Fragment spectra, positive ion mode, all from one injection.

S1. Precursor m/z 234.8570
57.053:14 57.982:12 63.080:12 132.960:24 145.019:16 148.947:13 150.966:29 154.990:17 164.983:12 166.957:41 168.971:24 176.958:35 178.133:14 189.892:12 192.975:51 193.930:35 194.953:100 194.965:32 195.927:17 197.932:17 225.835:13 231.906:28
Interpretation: Likely inorganic or metal-containing ion. (p = 0.65). It comes off at 1.0 min.

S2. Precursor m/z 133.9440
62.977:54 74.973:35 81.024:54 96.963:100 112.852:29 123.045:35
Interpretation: Likely inorganic or metal-containing ion. (p = 0.65). It comes off at 1.1 min.

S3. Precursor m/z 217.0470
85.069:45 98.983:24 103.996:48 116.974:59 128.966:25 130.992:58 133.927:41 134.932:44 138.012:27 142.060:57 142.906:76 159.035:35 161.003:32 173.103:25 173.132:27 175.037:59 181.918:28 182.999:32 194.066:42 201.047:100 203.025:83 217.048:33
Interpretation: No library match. Formula: undetermined. Losses from the precursor: C2H2O to 175.037. It comes off at 1.1 min.

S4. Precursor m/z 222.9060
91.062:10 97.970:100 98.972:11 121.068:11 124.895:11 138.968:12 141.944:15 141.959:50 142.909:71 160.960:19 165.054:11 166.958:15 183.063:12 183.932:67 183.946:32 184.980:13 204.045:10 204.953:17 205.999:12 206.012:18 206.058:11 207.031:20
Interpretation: Likely inorganic or metal-containing ion. This scan alone may not settle the call. (p = 0.78). It comes off at 1.2 min.

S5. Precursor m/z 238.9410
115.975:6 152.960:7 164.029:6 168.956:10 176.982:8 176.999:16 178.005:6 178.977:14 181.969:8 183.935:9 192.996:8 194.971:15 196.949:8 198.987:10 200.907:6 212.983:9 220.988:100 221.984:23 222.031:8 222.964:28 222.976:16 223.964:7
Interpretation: Likely inorganic or metal-containing ion. (p = 0.65). It comes off at 1.2 min.

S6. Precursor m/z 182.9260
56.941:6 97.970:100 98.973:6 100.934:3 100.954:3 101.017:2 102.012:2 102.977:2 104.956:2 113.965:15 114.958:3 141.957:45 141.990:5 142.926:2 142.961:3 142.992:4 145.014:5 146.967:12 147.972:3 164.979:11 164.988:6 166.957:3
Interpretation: Likely inorganic or metal-containing ion. (p = 0.80). It comes off at 1.2 min.

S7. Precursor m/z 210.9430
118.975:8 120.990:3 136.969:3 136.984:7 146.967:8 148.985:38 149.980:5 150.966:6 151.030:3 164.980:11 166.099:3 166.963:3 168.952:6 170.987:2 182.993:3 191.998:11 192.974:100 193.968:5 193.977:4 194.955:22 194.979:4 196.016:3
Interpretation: Likely inorganic or metal-containing ion. (p = 0.80). It comes off at 1.2 min.

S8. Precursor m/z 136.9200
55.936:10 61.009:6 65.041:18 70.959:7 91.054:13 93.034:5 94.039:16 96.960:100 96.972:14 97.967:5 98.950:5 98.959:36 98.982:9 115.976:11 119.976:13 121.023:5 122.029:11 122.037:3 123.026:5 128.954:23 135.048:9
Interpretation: Likely inorganic or metal-containing ion. (p = 0.65). It comes off at 1.2 min.

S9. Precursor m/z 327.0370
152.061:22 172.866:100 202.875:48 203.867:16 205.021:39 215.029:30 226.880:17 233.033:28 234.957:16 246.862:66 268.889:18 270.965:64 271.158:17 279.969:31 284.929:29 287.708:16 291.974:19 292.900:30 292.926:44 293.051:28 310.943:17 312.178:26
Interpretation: Likely inorganic or metal-containing ion. (p = 0.65). It comes off at 1.3 min.

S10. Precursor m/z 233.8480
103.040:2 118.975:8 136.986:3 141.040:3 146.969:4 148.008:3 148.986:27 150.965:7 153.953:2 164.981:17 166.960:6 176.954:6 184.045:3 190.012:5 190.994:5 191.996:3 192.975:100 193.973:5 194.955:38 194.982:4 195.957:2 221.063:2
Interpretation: Likely inorganic or metal-containing ion. (p = 0.80). It comes off at 1.3 min.

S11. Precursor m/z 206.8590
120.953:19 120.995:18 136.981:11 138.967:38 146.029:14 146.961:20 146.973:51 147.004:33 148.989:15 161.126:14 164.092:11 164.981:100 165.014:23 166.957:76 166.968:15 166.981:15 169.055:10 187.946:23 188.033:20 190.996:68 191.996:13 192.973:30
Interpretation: Likely inorganic or metal-containing ion. This scan alone may not settle the call. (p = 0.76). It comes off at 1.3 min.

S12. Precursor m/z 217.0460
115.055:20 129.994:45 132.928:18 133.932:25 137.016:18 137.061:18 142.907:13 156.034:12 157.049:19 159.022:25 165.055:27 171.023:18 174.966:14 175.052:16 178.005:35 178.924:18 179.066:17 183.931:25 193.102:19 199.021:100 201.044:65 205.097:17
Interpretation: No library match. Formula: undetermined. Low-mass fragments fit 137.061 C8H9O2+, 115.055 C9H7+. It comes off at 1.7 min.

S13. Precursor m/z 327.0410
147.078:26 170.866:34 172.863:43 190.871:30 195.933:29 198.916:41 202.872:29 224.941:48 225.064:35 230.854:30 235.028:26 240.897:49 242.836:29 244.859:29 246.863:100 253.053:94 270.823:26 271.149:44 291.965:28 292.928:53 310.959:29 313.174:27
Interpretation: Likely inorganic or metal-containing ion. (p = 0.65). It comes off at 1.8 min.

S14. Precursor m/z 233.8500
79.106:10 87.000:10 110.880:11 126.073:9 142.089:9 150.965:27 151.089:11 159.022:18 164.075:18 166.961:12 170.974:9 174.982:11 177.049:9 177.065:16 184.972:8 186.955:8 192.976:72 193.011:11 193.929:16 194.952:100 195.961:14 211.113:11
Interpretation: Ion formula probably C4BrCl2NNa+. This scan alone may not settle the call. Much of the strong signal is not assigned to this ion. It comes off at 1.8 min.

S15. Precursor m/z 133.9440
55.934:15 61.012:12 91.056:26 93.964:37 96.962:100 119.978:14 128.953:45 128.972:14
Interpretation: Likely inorganic or metal-containing ion. (p = 0.65). It comes off at 1.8 min.

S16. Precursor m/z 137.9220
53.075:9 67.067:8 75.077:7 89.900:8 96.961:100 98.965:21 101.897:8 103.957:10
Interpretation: Likely inorganic or metal-containing ion. (p = 0.65). It comes off at 1.9 min.

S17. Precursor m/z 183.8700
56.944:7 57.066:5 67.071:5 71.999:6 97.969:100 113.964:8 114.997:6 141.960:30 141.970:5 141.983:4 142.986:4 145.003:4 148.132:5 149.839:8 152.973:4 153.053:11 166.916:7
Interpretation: Likely inorganic or metal-containing ion. (p = 0.80). It comes off at 1.9 min.

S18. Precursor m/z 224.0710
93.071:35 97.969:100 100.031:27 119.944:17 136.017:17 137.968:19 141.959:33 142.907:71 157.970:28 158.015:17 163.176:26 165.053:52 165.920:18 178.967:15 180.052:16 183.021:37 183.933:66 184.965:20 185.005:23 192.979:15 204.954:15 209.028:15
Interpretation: Likely inorganic or metal-containing ion. This scan alone may not settle the call. (p = 0.75). It comes off at 2.0 min.

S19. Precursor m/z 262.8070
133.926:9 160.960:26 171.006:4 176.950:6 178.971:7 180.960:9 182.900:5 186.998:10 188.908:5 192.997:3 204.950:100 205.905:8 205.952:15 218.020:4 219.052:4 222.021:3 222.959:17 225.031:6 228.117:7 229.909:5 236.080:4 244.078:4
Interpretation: Likely inorganic or metal-containing ion. (p = 0.80). It comes off at 2.0 min.

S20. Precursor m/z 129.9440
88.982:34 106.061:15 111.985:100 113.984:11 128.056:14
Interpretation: Likely inorganic or metal-containing ion. (p = 0.65). It comes off at 2.2 min.

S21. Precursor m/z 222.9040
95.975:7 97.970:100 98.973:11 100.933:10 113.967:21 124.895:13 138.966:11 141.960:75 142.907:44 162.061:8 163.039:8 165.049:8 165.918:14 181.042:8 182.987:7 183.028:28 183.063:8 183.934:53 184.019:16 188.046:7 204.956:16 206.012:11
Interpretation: Likely inorganic or metal-containing ion. (p = 0.80). It comes off at 2.2 min.

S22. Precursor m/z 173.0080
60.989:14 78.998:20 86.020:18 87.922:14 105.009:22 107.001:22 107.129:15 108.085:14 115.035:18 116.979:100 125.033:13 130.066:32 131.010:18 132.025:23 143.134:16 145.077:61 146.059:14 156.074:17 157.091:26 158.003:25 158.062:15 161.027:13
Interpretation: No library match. Formula: undetermined. It comes off at 2.3 min.

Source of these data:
Source: Lecanicillium psalliotae
MS platform: Xevo TQ MS
This injection: strain: H35; medium: white rice
Study: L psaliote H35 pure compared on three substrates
